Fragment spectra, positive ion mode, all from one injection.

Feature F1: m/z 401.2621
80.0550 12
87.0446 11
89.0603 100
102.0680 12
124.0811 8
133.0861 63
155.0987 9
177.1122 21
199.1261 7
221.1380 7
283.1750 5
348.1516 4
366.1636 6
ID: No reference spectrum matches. No confident formula. Small ions: 89.0603 C4H9O2+, 87.0446 C4H7O2+. Often a marker: 89.0603 (polyethylene glycol unit); isomers are possible. Retention 304 s.

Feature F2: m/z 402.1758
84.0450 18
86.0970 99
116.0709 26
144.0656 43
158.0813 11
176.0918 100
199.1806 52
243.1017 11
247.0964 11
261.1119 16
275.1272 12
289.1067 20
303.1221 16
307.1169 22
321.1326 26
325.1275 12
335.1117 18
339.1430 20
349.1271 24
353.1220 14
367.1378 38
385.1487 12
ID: The ion is C18H28NO9+. Retention 299 s.

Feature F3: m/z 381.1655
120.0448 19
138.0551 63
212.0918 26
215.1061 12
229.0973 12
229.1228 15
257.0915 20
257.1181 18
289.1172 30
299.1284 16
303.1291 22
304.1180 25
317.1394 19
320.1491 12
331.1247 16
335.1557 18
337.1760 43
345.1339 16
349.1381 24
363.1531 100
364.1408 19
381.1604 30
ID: The ion is C18H25N2O7+. A better scan would help confirm this. Retention 300 s.

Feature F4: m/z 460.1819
81.0705 33 C6H9+
93.0704 100 C7H9+
111.0808 26 C7H11O+
143.1543 25
182.1542 75 C11H20NO+
231.1011 24
279.2794 58
287.0919 26
301.1076 26 C17H17O5+ (C3H13NO6 lost)
319.1177 26 C17H19O6+ (C3H11NO5 lost)
347.1125 33
347.1495 26 C19H23O6+ (CH7NO5 lost)
361.1283 27 C19H21O7+ (CH9NO4 lost)
361.1656 23
365.1234 44 C18H21O8+ (C2H9NO3 lost)
379.1371 43
393.1132 35
397.1477 27
407.1329 33
407.1798 32 C17H29NO10+•
411.1244 24
425.1377 46
ID: The ion is C20H30NO11+. A better scan would help confirm this. Confidence 0.97. Retention 303 s.

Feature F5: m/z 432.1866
173.0960 37 C12H13O+
189.0906 35 C12H13O2+
217.0861 35 C13H13O3+
231.1017 52 C14H15O3+
245.1168 37
259.0965 45
273.1122 51 C16H17O4+ (C3H13NO6 lost)
277.1074 46
291.1227 52 C16H19O5+ (C3H11NO5 lost)
301.1072 43 C17H17O5+ (C2H13NO5 lost)
305.1020 47 C16H17O6+ (C3H13NO4 lost)
319.1176 75 C17H19O6+ (C2H11NO4 lost)
333.1334 65 C18H21O6+ (CH9NO4 lost)
337.1284 82 C17H21O7+ (C2H9NO3 lost)
347.1122 51
351.1435 88
361.1274 40
365.1227 85
369.1555 43 C18H25O8+ (CH5NO2 lost)
379.1383 100
383.1340 52 C18H23O9+ (CH7NO lost)
397.1493 99
ID: C19H30NO10+; most likely C19H26O10 as [M+NH4]+. No structure assigned. Confidence 0.94. Retention 309 s.

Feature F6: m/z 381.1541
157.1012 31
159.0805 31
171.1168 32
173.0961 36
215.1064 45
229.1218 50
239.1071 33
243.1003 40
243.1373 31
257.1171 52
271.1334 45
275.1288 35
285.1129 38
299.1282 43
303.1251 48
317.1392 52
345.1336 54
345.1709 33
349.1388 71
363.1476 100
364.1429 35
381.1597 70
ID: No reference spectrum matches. No confident formula. Precursor loses 2 H2O to 345.1336, CH2O2 + H2O to 317.1392. Small ions: 173.0961 C12H13O+, 159.0805 C11H11O+, 157.1012 C12H13+. Retention 302 s.

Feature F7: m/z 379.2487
80.0550 14
87.0446 11 C4H7O2+
89.0603 100
102.0680 15
124.0813 7
133.0861 61
155.0990 7
177.1124 21
199.1255 5
213.0906 5
221.1380 6
227.1063 6
231.0762 9
241.1216 5
297.1480 5
315.1230 5
315.1589 6
333.1339 5
343.1542 6
347.1586 6
361.1295 6
361.1674 8
ID: Ion formula probably C22H35O5+. Confidence 0.74. Retention 297 s.

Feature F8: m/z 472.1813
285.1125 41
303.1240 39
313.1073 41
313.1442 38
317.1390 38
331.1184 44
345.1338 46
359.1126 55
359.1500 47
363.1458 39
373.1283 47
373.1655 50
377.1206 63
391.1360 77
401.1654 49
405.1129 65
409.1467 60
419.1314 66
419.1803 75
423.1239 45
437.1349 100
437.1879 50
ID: The ion is C21H30NO11+. Retention 295 s.

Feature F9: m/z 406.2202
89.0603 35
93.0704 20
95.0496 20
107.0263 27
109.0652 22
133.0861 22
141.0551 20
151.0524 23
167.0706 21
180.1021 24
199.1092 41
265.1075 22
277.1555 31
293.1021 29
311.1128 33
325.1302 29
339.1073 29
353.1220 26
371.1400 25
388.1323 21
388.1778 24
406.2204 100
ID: The ion is C16H37ClNO8+. A better scan would help confirm this. Retention 305 s.

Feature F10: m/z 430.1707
89.0603 37 C4H9O2+
243.1018 37
261.1128 37 C15H17O4+ (C4H11NO6 lost)
271.0971 38 C16H15O4+ (C3H13NO6 lost)
289.1075 51 C16H17O5+ (C3H11NO5 lost)
303.1231 47 C17H19O5+ (C2H9NO5 lost)
317.1019 58 C17H17O6+ (C2H11NO4 lost)
317.1389 41 C18H21O5+ (CH7NO5 lost)
321.1335 37 C17H21O6+ (C2H7NO4 lost)
331.1175 41
331.1545 45
335.1127 67 C17H19O7+ (C2H9NO3 lost)
349.1281 75
349.1655 48
359.1494 37
363.1072 47
367.1386 58
377.1221 63
377.1606 69
381.1143 42
395.1333 100
395.1715 57
ID: C19H28NO10+; most likely C19H24O10 as [M+NH4]+. No structure assigned. Confidence 0.93. Retention 299 s.

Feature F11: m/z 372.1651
89.0602 27 C4H9O2+
117.0549 33 C5H9O3+
203.1067 24 C13H15O2+ (C4H11NO6 lost)
231.1017 32 C14H15O3+ (C3H11NO5 lost)
245.1171 32 C15H17O3+ (C2H9NO5 lost)
249.1118 23
259.0966 28 C15H15O4+ (C2H11NO4 lost)
263.1281 33 C15H19O4+ (C2H7NO4 lost)
273.1122 29 C16H17O4+ (CH9NO4 lost)
273.1482 21
277.1071 39 C15H17O5+ (C2H9NO3 lost)
291.1227 56 C16H19O5+ (CH7NO3 lost)
291.1585 22
301.1435 21
305.1022 29 C16H17O6+ (CH9NO2 lost)
309.1332 55 C16H21O6+ (CH5NO2 lost)
319.1174 48
319.1542 46
323.1126 32 C16H19O7+ (CH7NO lost)
337.1280 100
337.1647 36
355.1387 51
ID: C17H26NO8+; most likely C17H22O8 as [M+NH4]+. No structure assigned. Confidence 0.96. Retention 300 s.

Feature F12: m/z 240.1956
86.0606 14 C4H8NO+ (C10H18O lost)
87.0446 29 C4H7O2+ (C10H19N lost)
93.0704 6 C7H9+ (C7H17NO2 lost)
98.0605 7 C5H8NO+ (C9H18O lost)
104.0710 100 C4H10NO2+ (C10H16 lost)
116.0710 10 C5H10NO2+ (C9H16 lost)
162.0907 7
165.0911 9
170.1175 10 C9H16NO2+ (C5H10 lost)
172.1332 54 C9H18NO2+ (C5H8 lost)
180.1011 9
208.0964 6
222.0766 8
222.1118 10
222.1468 4
223.1319 4
240.1954 89 C14H26NO2+ (precursor)
ID: C14H26NO2+; most likely C14H25NO2 as [M+H]+. No structure assigned. Confidence 0.89. Retention 297 s.
Chance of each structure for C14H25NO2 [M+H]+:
- 11% CC(C)=CCN(CC=C(C)C)CCCC(=O)O (in silico)
- 89% other

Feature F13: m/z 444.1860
117.0549 29 C5H9O3+
243.1013 29
257.1171 33
271.0970 31
285.1123 37 C17H17O4+ (C3H13NO6 lost)
303.1233 41 C17H19O5+ (C3H11NO5 lost)
313.1071 30 C18H17O5+ (C2H13NO5 lost)
317.1389 34 C18H21O5+ (C2H9NO5 lost)
331.1177 54 C18H19O6+ (C2H11NO4 lost)
345.1333 48 C19H21O6+ (CH9NO4 lost)
349.1284 60 C18H21O7+ (C2H9NO3 lost)
359.1120 31
363.1439 74 C19H23O7+ (CH7NO3 lost)
367.1394 28 C18H23O8+ (C2H7NO2 lost)
373.1273 29
377.1229 50
381.1549 46 C19H25O8+ (CH5NO2 lost)
391.1381 67
391.1771 32
395.1322 41
409.1467 100
427.1608 31 C20H27O10+ (NH3 lost)
ID: C20H30NO10+; most likely C20H26O10 as [M+NH4]+. No structure assigned. Confidence 0.98. Retention 308 s.

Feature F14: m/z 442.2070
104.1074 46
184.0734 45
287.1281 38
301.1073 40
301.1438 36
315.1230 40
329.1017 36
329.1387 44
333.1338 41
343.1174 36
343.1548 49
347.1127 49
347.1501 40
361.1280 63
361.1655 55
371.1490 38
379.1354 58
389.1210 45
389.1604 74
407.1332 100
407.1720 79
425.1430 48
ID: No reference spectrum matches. No confident formula. Precursor loses H2O + NH3 to 407.1720. Small ions: 104.1074 C5H14NO+. Often a marker: 104.1074 (choline); isomers are possible. Retention 305 s.

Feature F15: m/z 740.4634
87.0447 18 C4H7O2+
89.0603 100 C4H9O2+ from *CCOCCO
131.0703 5 C6H11O3+
133.0861 55
177.1121 12 C8H17O4+ from *CCOCCOCCOCCO
ID: [M+NH4]+ of C32H66O17, probably HO-PEG16-OH, OCCOCCOCCOCCOCCOCCOCCOCCOCCOCCOCCOCCOCCOCCOCCOCCO. Confidence 0.84. Retention 298 s.
Chance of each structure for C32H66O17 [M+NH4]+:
- 84% HO-PEG16-OH, OCCOCCOCCOCCOCCOCCOCCOCCOCCOCCOCCOCCOCCOCCOCCOCCO
- 16% other

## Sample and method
Source given for the study: environmental samples
Acquired on: Q Exactive
Preparation in this study: Seawater dissolved organic matter extracted on PPL solid-phase cartridges; non-targeted LC-MS/MS on a Q Exactive.
Material: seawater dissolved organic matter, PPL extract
Extract: PPL solid-phase extraction
Setting: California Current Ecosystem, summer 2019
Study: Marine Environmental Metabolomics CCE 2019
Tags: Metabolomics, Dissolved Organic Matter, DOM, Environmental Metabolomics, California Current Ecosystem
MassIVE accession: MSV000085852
